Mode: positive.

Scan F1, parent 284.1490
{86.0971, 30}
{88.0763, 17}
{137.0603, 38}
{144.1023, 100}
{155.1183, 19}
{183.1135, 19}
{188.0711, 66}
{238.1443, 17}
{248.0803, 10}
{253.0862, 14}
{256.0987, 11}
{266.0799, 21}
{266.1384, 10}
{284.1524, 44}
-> Best ion formula, uncertain: C14H22NO5+. Retention time: 618 s.
Peaks:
  86.0971: C5H12N+
  88.0763: C4H10NO+
  137.0603: C8H9O2+
  144.1023: C7H14NO2+
  188.0711: C11H10NO2+
  238.1443: C13H20NO3+
  284.1524: C14H22NO5+ (precursor)

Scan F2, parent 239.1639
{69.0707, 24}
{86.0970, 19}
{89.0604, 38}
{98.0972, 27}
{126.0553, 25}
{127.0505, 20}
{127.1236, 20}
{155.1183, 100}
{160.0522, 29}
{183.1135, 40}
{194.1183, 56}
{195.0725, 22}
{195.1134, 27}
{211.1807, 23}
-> By mass alone: 89.0604 C4H9O2+, 86.0970 C5H12N+, 69.0707 C5H9+. Commonly read as 89.0604 (polyethylene glycol unit), 86.0970 (leucine or isoleucine immonium), though other structures fit. Retention time: 621 s.

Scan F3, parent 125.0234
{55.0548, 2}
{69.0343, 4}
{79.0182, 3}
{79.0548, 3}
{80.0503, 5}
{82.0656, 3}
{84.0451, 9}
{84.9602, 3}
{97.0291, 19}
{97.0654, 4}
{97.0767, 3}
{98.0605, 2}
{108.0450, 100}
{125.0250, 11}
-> Best ion formula, uncertain: C6H5O3+. This spectrum alone may not be enough to confirm it. Retention time: 622 s.

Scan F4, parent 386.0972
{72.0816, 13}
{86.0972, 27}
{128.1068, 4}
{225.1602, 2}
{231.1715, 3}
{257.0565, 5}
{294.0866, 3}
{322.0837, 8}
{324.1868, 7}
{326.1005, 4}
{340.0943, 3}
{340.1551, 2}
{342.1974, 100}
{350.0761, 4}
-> By mass alone: 86.0972 C5H12N+, 72.0816 C4H10N+. Commonly read as 86.0972 (leucine or isoleucine immonium), though other structures fit. Retention time: 623 s.

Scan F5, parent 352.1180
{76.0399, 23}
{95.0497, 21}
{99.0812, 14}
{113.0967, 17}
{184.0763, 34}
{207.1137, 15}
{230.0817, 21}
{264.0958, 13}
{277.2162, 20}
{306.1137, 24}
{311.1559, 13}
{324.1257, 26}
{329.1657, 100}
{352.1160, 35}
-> Neutral losses: CO to 324.1257, CH2O2 to 306.1137. By mass alone: 113.0967 C7H13O+, 99.0812 C6H11O+, 95.0497 C6H7O+, 76.0399 C2H6NO2+. Retention time: 626 s.

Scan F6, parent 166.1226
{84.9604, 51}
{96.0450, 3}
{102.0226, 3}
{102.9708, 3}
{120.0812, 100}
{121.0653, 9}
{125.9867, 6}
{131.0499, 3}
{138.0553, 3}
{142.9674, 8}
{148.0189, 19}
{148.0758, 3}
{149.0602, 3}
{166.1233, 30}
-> Best ion formula, uncertain: C10H16NO+. This spectrum alone may not be enough to confirm it. Retention time: 627 s.
Peaks:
  120.0812: C8H10N+
  121.0653: C8H9O+
  166.1233: C10H16NO+ (precursor)

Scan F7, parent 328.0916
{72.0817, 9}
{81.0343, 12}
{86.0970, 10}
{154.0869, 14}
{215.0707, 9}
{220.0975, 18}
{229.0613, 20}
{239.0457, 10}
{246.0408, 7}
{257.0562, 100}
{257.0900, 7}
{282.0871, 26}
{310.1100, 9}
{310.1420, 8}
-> Neutral losses: CH2O2 to 282.0871. By mass alone: 154.0869 C8H12NO2+, 86.0970 C5H12N+, 81.0343 C5H5O+. Ranked ion formulas (unconfirmed): C16H14N3O5+ 0.14. Retention time: 627 s.

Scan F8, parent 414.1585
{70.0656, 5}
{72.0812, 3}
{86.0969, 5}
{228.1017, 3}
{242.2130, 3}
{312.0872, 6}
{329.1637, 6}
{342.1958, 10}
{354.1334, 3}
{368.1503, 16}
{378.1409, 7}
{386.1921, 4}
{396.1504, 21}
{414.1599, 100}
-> Neutral losses: H2O to 396.1504. By mass alone: 86.0969 C5H12N+, 72.0812 C4H10N+, 70.0656 C4H8N+. Commonly read as 86.0969 (leucine or isoleucine immonium), 70.0656 (proline immonium), though other structures fit. Retention time: 628 s.

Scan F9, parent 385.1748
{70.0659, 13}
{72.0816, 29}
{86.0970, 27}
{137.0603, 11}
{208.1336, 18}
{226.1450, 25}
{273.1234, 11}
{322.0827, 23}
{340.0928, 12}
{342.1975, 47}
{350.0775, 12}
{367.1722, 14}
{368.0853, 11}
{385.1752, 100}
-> By mass alone: 137.0603 C8H9O2+, 86.0970 C5H12N+, 72.0816 C4H10N+, 70.0659 C4H8N+. Commonly read as 86.0970 (leucine or isoleucine immonium), 70.0659 (proline immonium), though other structures fit. Retention time: 629 s.

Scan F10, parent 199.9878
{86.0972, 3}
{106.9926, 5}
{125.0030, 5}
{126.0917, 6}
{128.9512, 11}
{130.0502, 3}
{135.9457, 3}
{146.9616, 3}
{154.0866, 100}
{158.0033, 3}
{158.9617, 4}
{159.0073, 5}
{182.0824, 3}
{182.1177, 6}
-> No confident match or formula. Retention time: 629 s.

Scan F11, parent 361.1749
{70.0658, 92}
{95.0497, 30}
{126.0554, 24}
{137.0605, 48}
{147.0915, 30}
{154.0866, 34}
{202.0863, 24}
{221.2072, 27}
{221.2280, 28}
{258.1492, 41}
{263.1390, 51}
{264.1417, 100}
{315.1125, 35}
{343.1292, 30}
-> By mass alone: 154.0866 C8H12NO2+, 137.0605 C8H9O2+, 126.0554 C6H8NO2+, 95.0497 C6H7O+, 70.0658 C4H8N+. Commonly read as 70.0658 (proline immonium), though other structures fit. Retention time: 630 s.

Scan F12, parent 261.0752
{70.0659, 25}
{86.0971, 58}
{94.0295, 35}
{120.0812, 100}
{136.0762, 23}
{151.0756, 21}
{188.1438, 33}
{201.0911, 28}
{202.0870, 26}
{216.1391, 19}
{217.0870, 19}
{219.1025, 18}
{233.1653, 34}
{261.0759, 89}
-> Neutral losses: CO2 to 217.0870. By mass alone: 94.0295 C5H4NO+, 86.0971 C5H12N+, 70.0659 C4H8N+. Commonly read as 70.0659 (proline immonium), though other structures fit. Retention time: 631 s.

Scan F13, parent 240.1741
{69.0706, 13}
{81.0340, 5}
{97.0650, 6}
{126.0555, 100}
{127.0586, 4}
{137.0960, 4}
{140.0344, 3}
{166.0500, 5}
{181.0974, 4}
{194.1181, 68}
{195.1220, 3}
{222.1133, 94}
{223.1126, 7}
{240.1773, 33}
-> By mass alone: 69.0706 C5H9+. Retention time: 632 s.

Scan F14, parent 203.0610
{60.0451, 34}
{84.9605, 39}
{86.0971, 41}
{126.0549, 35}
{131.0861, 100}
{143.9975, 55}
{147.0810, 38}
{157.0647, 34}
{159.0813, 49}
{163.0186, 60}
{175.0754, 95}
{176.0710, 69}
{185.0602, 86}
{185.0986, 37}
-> By mass alone: 60.0451 C2H6NO+. Retention time: 633 s.

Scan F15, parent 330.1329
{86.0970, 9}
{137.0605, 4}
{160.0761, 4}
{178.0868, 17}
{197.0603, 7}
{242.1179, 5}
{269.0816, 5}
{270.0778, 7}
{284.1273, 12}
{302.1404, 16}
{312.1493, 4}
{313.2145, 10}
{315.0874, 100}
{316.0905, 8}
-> Neutral losses: CO to 302.1404. By mass alone: 86.0970 C5H12N+. Retention time: 633 s.

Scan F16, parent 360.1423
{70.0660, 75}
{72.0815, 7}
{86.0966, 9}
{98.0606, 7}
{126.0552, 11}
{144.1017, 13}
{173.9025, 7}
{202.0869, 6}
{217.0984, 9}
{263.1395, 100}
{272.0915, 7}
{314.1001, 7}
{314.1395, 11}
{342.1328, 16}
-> Neutral losses: H2O to 342.1328, CH2O2 to 314.1395. By mass alone: 126.0552 C6H8NO2+, 98.0606 C5H8NO+, 86.0966 C5H12N+, 72.0815 C4H10N+. Retention time: 634 s.

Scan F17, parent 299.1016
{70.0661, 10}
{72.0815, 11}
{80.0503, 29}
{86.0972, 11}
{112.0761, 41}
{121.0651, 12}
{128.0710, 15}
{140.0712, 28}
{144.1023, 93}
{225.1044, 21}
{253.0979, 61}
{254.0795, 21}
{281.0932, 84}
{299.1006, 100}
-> Neutral losses: H2O to 281.0932, CH2O2 to 253.0979. Ranked ion formulas (unconfirmed): C16H15N2O4+ 0.69. The first would be C16H14N2O4 as [M+H]+. Assuming C16H15N2O4+: assigned ions: 281.0932 C16H13N2O3+, 253.0979 C15H13N2O2+, 140.0712 C7H10NO2+, 128.0710 C6H10NO2+, 121.0651 C8H9O+, 112.0761 C6H10NO+, 80.0503 C5H6N+, 70.0661 C4H8N+. Retention time: 636 s.

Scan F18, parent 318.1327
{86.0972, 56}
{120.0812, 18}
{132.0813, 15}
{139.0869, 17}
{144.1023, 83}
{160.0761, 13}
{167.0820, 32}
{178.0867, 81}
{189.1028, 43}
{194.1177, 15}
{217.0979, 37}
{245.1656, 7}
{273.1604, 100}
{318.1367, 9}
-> Reads as calcium adduct ion (CaC11H24N3O5+). Retention time: 637 s.

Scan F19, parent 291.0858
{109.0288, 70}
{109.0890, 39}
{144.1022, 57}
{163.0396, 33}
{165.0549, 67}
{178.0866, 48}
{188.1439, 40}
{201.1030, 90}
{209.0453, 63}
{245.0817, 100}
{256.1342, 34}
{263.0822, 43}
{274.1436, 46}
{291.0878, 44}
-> Neutral losses: CH2O2 to 245.0817. By mass alone: 144.1022 C7H14NO2+, 109.0288 C6H5O2+. Retention time: 638 s.

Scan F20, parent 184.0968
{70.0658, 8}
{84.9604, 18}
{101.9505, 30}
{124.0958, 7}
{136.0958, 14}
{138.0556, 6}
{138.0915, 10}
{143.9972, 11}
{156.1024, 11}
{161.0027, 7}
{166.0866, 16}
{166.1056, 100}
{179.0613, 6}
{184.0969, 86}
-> Composition C9H14NO3+; not identified further. Another ion of the same compound would help confirm this. Retention time: 638 s.

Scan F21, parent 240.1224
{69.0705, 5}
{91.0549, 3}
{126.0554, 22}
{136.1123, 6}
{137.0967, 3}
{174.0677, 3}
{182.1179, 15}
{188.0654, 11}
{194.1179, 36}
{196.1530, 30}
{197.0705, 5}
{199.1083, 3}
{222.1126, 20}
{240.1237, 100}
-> Best ion formula, uncertain: C12H18NO4+. Retention time: 639 s.
Peaks:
  69.0705: C5H9+
  91.0549: C7H7+
  126.0554: C6H8NO2+
  136.1123: C9H14N+
  137.0967: C9H13O+
  182.1179: C10H16NO2+
  194.1179: C11H16NO2+
  222.1126: C12H16NO3+
  240.1237: C12H18NO4+ (precursor)

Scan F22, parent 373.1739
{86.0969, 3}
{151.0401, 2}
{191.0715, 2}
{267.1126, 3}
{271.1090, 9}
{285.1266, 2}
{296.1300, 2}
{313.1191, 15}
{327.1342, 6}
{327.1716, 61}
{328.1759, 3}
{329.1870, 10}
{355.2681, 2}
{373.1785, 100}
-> Best ion formula, uncertain: C20H25N2O5+. Retention time: 639 s.
Peaks:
  86.0969: C5H12N+
  271.1090: C15H15N2O3+
  313.1191: C17H17N2O4+
  327.1716: C19H23N2O3+
  329.1870: C19H25N2O3+
  373.1785: C20H25N2O5+ (precursor)

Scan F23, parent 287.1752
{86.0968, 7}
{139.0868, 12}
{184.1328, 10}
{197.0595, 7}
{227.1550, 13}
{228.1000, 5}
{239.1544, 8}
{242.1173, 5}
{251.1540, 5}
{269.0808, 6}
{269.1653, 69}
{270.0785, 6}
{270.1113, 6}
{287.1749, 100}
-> Neutral losses: H2O to 269.1653, C2H4O2 to 227.1550. Ranked ion formulas (unconfirmed): C17H23N2O2+ 0.92. The first would be C17H22N2O2 as [M+H]+. Assuming C17H23N2O2+: fragment formulas: 269.1653 C17H21N2O+, 239.1544 C16H19N2+, 227.1550 C15H19N2+, 139.0868 C7H11N2O+, 86.0968 C5H12N+. Retention time: 640 s.

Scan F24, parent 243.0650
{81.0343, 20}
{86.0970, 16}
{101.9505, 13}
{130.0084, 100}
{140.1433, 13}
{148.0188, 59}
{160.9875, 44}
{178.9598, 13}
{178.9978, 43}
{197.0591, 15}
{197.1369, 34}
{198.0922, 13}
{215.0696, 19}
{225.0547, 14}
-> Neutral losses: H2O to 225.0547. By mass alone: 86.0970 C5H12N+, 81.0343 C5H5O+. Commonly read as 86.0970 (leucine or isoleucine immonium), though other structures fit. Retention time: 640 s.

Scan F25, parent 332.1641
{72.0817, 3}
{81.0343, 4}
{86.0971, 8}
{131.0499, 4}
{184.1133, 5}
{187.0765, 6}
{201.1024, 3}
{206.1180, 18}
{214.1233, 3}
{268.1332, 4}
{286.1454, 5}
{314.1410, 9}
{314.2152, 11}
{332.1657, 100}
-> By mass alone: 86.0971 C5H12N+, 81.0343 C5H5O+. Commonly read as 86.0971 (leucine or isoleucine immonium), though other structures fit. Retention time: 641 s.

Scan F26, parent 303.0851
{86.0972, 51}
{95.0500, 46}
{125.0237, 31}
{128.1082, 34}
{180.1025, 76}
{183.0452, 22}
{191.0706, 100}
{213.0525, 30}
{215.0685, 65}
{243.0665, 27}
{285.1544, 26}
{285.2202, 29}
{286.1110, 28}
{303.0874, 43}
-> By mass alone: 125.0237 C6H5O3+, 95.0500 C6H7O+, 86.0972 C5H12N+. Commonly read as 86.0972 (leucine or isoleucine immonium), though other structures fit. Retention time: 642 s.

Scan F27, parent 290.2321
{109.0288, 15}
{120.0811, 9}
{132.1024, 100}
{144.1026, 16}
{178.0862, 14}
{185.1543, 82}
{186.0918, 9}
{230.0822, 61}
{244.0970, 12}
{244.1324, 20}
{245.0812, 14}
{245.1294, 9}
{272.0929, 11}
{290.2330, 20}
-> Ion C15H32NO4+, likely [M+H]+ of C15H31NO4; structure open. Retention time: 643 s.
Peaks:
  109.0288: C6H5O2+
  120.0811: C8H10N+
  132.1024: C6H14NO2+
  144.1026: C7H14NO2+
  185.1543: C11H21O2+
  290.2330: C15H32NO4+ (precursor)
Candidates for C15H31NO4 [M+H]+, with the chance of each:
  2-[bis(2-hydroxyethyl)amino]ethyl 3,5,5-trimethylhexanoate, CC(CC(=O)OCCN(CCO)CCO)CC(C)(C)C: 0.13
  none of these: 0.87

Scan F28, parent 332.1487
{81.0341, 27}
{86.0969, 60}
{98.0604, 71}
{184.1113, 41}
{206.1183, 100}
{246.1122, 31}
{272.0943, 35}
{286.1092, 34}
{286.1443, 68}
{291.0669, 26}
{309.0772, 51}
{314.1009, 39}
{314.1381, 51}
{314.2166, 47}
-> Ion C18H22NO5+, likely [M+H]+ of C18H21NO5; structure open. Retention time: 645 s.

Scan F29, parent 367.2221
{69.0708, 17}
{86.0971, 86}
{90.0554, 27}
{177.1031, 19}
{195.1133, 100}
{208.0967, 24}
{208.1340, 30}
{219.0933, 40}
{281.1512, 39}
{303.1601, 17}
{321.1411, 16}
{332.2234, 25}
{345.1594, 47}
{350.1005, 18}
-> By mass alone: 90.0554 C3H8NO2+, 86.0971 C5H12N+. Commonly read as 86.0971 (leucine or isoleucine immonium), though other structures fit. Retention time: 645 s.

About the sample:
Source given for the study: cereal vinegar sediment (food)
Instrument: Q Exactive HF-X
Extract: 80% methanol
Method: positive mode, HSS T3, Q Exactive HF-X
Material: cereal vinegar sediment
Data set: LC-MS raw data for cereal vinegar sediments
